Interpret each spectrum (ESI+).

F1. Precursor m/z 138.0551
[67.055,457] (C5H7+ (loss of C2HNO2))
[70.942,251]
[74.097,249]
[81.034,204] (C5H5O+ (loss of C2H3NO))
[82.065,702] (C5H8N+ (loss of C2O2))
[83.049,514] (C5H7O+ (loss of C2HNO))
[88.952,229]
[94.065,358] (C6H8N+ (loss of CO2))
[95.049,516] (C6H7O+ (loss of HNCO))
[96.044,197] (C5H6NO+ (loss of C2H2O))
[97.065,188]
[109.076,291]
[110.060,711] (C6H8NO+ (loss of CO))
[111.969,993]
[121.076,681]
[122.060,282]
[129.979,269]
[138.055,999] (C7H8NO2+ precursor)
Annotation: Composition C7H8NO2+; not identified further. (p = 0.99). Retention time: 0.6 min.

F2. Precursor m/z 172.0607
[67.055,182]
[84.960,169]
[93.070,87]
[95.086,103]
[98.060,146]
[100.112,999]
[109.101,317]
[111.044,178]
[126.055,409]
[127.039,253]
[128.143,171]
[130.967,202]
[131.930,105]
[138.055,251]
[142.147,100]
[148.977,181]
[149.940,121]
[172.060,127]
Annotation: Composition C7H10NO4+; not identified further. This scan alone may not settle the call. Much of the strong signal is not assigned to this ion. Retention time: 1.1 min.

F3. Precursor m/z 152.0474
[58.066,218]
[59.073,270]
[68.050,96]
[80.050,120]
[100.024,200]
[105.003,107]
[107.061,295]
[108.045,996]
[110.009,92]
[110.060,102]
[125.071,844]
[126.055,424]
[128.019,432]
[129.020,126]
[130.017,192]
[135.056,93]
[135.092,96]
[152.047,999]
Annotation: Ion formula probably C6H11KNO+. This ion alone may not settle the call. Much of the strong signal is not assigned to this ion. Retention time: 0.6 min.

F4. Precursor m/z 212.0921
[67.055,455] (C5H7+)
[80.050,398] (C5H6N+)
[81.034,329] (C5H5O+)
[81.070,434] (C6H9+)
[83.049,369] (C5H7O+)
[88.076,999] (C4H10NO+)
[89.060,557] (C4H9O2+)
[107.086,373] (C8H11+)
[111.044,572] (C6H7O2+)
[148.076,391] (C9H10NO+ (loss of CH2O2 + H2O))
[149.071,332]
[153.091,330] (C9H13O2+ (loss of CHNO2))
[184.086,440]
[185.071,703]
[194.081,731] (C10H12NO3+ (loss of H2O))
[195.076,347]
[195.123,339]
[212.092,689] (C10H14NO4+ precursor)
Annotation: Likely formula C10H13NO4 ([M+H]+, ion C10H14NO4+). (p = 0.81). Retention time: 0.6 min.

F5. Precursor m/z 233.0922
[73.029,241] (C3H5O2+)
[80.050,162] (C5H6N+)
[81.034,527] (C5H5O+)
[91.891,110]
[111.044,323] (C6H7O2+)
[138.055,205] (C7H8NO2+ (loss of C5H5NO))
[155.070,298] (C8H11O3+ (loss of C4H2N2))
[160.076,122] (C10H10NO+ (loss of C2H3NO2))
[173.081,459]
[175.087,117]
[187.087,278] (C11H11N2O+ (loss of CH2O2))
[188.071,228] (C11H10NO2+ (loss of CH3NO))
[188.092,216]
[199.097,132]
[215.082,617] (C12H11N2O2+ (loss of H2O))
[216.066,220] (C12H10NO3+ (loss of NH3))
[217.107,999]
[233.092,476] (C12H13N2O3+ precursor)
Annotation: Composition C12H13N2O3+; not identified further. (p = 0.97). Retention time: 0.5 min.

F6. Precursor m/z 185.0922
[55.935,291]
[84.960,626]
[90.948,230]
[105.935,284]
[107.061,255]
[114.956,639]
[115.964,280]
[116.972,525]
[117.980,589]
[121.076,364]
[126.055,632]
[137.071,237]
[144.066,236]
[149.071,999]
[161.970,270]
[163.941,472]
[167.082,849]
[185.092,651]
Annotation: Composition C8H13N2O3+; not identified further. Retention time: 0.9 min.

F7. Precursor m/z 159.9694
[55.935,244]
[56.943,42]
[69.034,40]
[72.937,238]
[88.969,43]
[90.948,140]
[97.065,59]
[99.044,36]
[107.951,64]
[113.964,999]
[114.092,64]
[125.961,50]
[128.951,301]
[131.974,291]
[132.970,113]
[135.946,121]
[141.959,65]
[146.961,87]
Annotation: Reads as inorganic or metal-containing ion. (p = 0.80). Retention time: 0.8 min.

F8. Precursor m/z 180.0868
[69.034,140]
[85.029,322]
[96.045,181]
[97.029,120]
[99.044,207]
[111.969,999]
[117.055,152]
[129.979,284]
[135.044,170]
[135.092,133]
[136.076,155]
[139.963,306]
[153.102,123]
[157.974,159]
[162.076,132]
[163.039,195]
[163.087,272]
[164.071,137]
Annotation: Ion formula probably C6H14NO5+. Much of the strong signal is not assigned to this ion. Retention time: 0.6 min.

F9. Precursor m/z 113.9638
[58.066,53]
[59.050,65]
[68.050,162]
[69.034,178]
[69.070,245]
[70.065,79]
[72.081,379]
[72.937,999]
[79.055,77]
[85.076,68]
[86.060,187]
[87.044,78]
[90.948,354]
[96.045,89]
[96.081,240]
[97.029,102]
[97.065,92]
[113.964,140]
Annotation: Reads as iron adduct ion (FeC2H4NO+). This scan alone may not settle the call. (p = 0.95). Retention time: 0.7 min.

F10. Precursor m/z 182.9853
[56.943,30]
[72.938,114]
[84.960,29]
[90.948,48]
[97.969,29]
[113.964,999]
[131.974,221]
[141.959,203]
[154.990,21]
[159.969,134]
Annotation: Reads as inorganic or metal-containing ion. (p = 0.80). Retention time: 0.5 min.

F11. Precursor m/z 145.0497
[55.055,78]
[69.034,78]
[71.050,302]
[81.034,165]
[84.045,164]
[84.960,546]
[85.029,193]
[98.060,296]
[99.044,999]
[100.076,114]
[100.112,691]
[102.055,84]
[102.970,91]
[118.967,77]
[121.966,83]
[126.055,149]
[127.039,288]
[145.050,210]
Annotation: Composition C6H9O4+; not identified further. Retention time: 0.6 min.

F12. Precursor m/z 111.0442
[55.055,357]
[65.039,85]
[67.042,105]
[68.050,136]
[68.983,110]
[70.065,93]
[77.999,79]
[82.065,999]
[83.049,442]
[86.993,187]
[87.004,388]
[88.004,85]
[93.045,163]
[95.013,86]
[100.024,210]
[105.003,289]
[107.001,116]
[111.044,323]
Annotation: Likely formula C6H6O2 ([M+H]+, ion C6H7O2+). Retention time: 0.6 min.

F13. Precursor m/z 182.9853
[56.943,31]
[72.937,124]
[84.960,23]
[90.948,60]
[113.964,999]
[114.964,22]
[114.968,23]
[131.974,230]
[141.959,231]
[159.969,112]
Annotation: Reads as inorganic or metal-containing ion. (p = 0.80). Retention time: 1.2 min.

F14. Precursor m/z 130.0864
[55.055,190] (C4H7+ (loss of C2H5NO2))
[57.034,176] (C3H5O+ (loss of C3H7NO))
[67.055,236] (C5H7+ (loss of CH5NO2))
[71.930,224]
[83.049,336] (C5H7O+ (loss of CH5NO))
[84.045,578] (C4H6NO+ (loss of C2H6O))
[84.081,760] (C5H10N+ (loss of CH2O2))
[84.960,184]
[85.065,267] (C5H9O+ (loss of CH3NO))
[88.076,302] (C4H10NO+ (loss of C2H2O))
[88.953,806]
[89.940,273]
[97.008,550]
[102.091,306] (C5H12NO+ (loss of CO))
[107.951,296]
[112.076,374] (C6H10NO+ (loss of H2O))
[125.961,291]
[130.086,999] (C6H12NO2+ precursor)
Annotation: Composition C6H12NO2+; not identified further. (p = 0.99). Retention time: 0.8 min.
Candidates, with the chance of each: Afegostat, OCC1CNCC(O)C1O as [M+H-H2O]+ 0.25; Nipecotic acid, O=C(O)C1CCCNC1 as [M+H]+ 0.24; Isonipecotic acid, O=C(O)C1CCNCC1 as [M+H]+ 0.06; not listed 0.45

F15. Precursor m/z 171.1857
[55.055,83] (C4H7+)
[67.055,75] (C5H7+)
[72.081,71] (C4H10N+ (loss of C6H13N))
[84.960,119]
[89.071,71]
[98.060,95]
[100.112,999] (C6H14N+ (loss of C4H9N))
[101.116,70]
[109.101,108]
[111.044,91]
[126.055,340]
[127.039,181]
[128.144,73] (C8H18N+ (loss of C2H5N))
[130.967,91]
[138.055,90]
[144.066,72]
[148.977,108]
[171.186,84] (C10H23N2+ precursor)
Annotation: Likely formula C10H22N2 ([M+H]+, ion C10H23N2+). (p = 0.89). Retention time: 1.2 min.

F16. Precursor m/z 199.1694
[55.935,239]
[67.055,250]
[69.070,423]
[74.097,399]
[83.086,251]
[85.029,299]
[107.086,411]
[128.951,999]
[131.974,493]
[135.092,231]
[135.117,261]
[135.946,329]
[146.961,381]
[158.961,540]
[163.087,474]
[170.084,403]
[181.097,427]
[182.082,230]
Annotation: Ion formula probably C12H23O2+. Much of the strong signal is not assigned to this ion. Retention time: 0.4 min.

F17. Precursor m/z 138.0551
[67.055,362] (C5H7+ (loss of C2HNO2))
[70.942,267]
[74.097,145]
[80.050,154] (C5H6N+ (loss of C2H2O2))
[81.034,182] (C5H5O+ (loss of C2H3NO))
[82.065,565] (C5H8N+ (loss of C2O2))
[83.049,370] (C5H7O+ (loss of C2HNO))
[88.952,148]
[93.070,139]
[94.065,231] (C6H8N+ (loss of CO2))
[95.049,309] (C6H7O+ (loss of HNCO))
[96.044,159] (C5H6NO+ (loss of C2H2O))
[109.076,342]
[110.060,747] (C6H8NO+ (loss of CO))
[111.968,835]
[121.076,462]
[122.060,328]
[138.055,999] (C7H8NO2+ precursor)
Annotation: Composition C7H8NO2+; not identified further. (p = 0.99). Retention time: 1.0 min.

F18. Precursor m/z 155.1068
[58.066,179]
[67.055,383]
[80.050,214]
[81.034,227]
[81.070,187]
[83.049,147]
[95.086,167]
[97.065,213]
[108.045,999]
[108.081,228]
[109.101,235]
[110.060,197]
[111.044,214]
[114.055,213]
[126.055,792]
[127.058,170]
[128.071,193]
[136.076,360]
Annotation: Likely formula C9H14O2 ([M+H]+, ion C9H15O2+). Much of the strong signal is not assigned to this ion. Retention time: 0.9 min.

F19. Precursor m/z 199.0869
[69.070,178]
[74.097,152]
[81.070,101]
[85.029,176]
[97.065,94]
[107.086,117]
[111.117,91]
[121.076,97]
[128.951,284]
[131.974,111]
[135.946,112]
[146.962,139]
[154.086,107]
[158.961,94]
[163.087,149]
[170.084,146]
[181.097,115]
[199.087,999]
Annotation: Ion formula probably C12H11N2O+. This scan alone may not settle the call. Retention time: 1.1 min.

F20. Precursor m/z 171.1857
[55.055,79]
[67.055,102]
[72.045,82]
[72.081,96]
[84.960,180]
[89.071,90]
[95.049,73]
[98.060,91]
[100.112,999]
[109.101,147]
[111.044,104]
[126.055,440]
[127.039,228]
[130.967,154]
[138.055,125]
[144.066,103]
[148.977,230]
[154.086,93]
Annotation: Likely formula C10H22N2 ([M+H]+, ion C10H23N2+). Much of the strong signal is not assigned to this ion. Retention time: 0.7 min.

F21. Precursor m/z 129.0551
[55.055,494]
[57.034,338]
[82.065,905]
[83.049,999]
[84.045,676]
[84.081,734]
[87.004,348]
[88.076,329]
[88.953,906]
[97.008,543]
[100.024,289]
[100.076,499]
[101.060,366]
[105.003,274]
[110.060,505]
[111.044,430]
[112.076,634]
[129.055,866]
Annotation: Neutral losses: H2O to 111.044, CO to 101.060, CH2O2 to 83.049, C2H2O3 to 55.055. By mass alone: 111.044 C6H7O2+, 101.060 C5H9O2+, 84.045 C4H6NO+, 83.049 C5H7O+, 57.034 C3H5O+, 55.055 C4H7+. Commonly read as 84.045 (glutamate or glutamine fragment), though other structures fit. Formula: undetermined. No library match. Retention time: 1.0 min.

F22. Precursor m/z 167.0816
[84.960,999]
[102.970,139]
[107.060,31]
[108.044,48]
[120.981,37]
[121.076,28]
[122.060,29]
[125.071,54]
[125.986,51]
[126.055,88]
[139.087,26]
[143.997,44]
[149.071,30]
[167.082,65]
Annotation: Likely formula C8H10N2O2 ([M+H]+, ion C8H11N2O2+). Much of the strong signal is not assigned to this ion. Retention time: 1.2 min.

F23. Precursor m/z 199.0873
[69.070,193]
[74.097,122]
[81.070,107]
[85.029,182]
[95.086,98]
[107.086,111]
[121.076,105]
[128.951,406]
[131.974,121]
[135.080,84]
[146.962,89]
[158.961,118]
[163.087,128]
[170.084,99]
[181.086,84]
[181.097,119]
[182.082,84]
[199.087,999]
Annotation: Ion formula probably C12H11N2O+. This scan alone may not settle the call. Retention time: 0.5 min.

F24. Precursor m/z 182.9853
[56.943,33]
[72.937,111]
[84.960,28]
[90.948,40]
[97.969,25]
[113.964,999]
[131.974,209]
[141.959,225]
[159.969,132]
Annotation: Reads as inorganic or metal-containing ion. (p = 0.80). Retention time: 0.8 min.

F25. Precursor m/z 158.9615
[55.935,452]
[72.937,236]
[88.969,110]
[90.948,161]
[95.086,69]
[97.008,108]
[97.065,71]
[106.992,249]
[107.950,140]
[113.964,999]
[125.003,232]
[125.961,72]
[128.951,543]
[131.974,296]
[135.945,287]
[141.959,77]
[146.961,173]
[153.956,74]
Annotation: Reads as inorganic or metal-containing ion. (p = 0.80). Retention time: 1.1 min.

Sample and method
Mass spectrometer: Q Exactive
Run type: blank
Method: no injection blank
Keywords: Human milk, Breastmilk
